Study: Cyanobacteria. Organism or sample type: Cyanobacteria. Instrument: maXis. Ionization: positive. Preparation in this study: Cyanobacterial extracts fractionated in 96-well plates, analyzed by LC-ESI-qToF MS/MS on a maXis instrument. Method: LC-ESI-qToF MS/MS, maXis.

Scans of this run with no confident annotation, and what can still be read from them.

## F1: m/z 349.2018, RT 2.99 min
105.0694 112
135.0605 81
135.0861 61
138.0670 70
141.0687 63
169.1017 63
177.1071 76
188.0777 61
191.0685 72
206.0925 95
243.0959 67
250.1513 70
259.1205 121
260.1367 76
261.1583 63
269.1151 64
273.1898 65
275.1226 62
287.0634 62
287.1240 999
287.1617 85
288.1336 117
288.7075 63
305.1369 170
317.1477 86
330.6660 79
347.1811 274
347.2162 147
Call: Best ion formula, uncertain: C20H29O5+. A better scan would help confirm this. Some main peaks are unassigned, so the spectrum may be mixed.

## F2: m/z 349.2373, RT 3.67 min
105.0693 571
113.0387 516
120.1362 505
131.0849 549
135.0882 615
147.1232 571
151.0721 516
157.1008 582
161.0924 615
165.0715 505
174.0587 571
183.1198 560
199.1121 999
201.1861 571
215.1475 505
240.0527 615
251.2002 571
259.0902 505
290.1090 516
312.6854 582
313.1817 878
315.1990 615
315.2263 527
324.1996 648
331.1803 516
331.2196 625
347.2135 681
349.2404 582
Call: Best ion formula, uncertain: C21H33O4+. Some main peaks are unassigned, so the spectrum may be mixed.

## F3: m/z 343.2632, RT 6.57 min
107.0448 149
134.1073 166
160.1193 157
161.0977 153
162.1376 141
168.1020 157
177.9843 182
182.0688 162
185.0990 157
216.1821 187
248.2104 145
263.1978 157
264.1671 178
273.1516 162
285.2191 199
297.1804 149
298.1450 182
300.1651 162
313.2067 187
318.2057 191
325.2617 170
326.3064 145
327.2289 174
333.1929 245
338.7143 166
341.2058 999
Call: Best ion formula, uncertain: C23H35O2+. Another ion of the same compound would help confirm this.

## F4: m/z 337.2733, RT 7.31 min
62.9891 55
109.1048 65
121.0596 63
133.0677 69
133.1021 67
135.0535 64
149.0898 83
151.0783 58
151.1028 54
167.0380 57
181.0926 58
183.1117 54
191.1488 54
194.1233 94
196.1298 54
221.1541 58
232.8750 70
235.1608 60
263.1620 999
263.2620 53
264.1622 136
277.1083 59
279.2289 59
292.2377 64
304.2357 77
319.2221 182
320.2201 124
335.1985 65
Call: Best ion formula, uncertain: C21H37O3+. A better scan would help confirm this. Some main peaks are unassigned, so the spectrum may be mixed.

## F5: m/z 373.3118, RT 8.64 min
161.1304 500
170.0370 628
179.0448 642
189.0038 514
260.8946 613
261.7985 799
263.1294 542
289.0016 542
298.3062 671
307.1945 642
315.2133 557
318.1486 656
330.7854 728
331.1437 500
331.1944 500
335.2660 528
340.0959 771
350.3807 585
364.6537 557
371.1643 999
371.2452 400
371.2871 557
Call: Best ion formula, uncertain: C25H41O2+. Another ion of the same compound would help confirm this.

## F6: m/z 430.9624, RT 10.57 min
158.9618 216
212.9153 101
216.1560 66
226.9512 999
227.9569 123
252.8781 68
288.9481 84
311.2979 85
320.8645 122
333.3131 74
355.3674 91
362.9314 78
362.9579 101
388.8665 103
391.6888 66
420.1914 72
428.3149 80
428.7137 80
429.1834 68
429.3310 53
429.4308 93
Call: Likely inorganic or metal-containing ion. A better scan would help confirm this.

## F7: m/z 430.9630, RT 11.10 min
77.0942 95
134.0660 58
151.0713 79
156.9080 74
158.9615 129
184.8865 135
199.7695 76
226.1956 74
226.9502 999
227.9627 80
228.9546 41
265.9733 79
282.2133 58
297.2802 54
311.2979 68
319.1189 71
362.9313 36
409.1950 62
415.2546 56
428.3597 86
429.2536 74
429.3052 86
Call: Likely inorganic or metal-containing ion. A better scan would help confirm this.

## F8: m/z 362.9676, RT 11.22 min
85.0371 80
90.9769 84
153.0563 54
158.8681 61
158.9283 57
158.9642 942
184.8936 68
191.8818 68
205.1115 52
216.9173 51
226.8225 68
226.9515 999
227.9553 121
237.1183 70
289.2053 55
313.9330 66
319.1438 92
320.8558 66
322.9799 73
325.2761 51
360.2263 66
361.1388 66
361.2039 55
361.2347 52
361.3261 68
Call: Likely inorganic or metal-containing ion.

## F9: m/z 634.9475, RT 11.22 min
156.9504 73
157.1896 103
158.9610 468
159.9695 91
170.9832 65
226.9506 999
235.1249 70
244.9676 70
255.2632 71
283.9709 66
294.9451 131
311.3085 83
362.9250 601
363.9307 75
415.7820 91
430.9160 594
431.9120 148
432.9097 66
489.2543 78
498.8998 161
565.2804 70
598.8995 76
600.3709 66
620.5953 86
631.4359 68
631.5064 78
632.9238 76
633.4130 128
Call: Likely inorganic or metal-containing ion.

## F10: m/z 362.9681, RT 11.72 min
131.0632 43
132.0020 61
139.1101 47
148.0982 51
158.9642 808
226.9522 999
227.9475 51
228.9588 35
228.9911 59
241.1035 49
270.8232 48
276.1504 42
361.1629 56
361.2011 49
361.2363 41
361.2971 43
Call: Likely inorganic or metal-containing ion.

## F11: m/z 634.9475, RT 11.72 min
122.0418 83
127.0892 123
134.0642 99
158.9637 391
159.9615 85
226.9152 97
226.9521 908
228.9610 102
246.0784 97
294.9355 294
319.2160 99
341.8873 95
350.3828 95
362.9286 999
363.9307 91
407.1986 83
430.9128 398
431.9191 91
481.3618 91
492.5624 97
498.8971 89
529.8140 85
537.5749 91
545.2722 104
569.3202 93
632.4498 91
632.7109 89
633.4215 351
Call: Likely inorganic or metal-containing ion. A better scan would help confirm this.

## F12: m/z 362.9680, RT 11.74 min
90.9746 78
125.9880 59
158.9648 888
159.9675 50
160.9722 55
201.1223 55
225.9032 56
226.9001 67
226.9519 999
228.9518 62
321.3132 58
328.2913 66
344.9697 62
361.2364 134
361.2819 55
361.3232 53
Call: Likely inorganic or metal-containing ion.

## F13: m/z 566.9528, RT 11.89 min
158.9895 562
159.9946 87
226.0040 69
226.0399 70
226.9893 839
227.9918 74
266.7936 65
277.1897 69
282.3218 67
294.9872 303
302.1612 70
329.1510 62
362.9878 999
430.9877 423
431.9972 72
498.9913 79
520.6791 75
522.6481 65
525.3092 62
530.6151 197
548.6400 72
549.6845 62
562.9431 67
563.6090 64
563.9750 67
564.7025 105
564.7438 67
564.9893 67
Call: Likely inorganic or metal-containing ion. A better scan would help confirm this.

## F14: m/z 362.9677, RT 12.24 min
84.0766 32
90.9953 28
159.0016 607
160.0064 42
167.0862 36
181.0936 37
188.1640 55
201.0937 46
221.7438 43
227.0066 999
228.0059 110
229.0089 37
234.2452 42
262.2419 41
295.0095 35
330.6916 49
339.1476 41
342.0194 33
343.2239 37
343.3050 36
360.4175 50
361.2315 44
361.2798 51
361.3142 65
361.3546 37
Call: Likely inorganic or metal-containing ion. A better scan would help confirm this.

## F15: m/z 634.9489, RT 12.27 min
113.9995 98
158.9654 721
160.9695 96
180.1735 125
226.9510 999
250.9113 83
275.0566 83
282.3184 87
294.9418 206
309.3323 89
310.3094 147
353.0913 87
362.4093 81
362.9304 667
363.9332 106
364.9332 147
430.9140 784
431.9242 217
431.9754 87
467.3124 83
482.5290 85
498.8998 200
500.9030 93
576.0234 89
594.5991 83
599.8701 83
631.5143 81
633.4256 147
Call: Likely inorganic or metal-containing ion. A better scan would help confirm this.
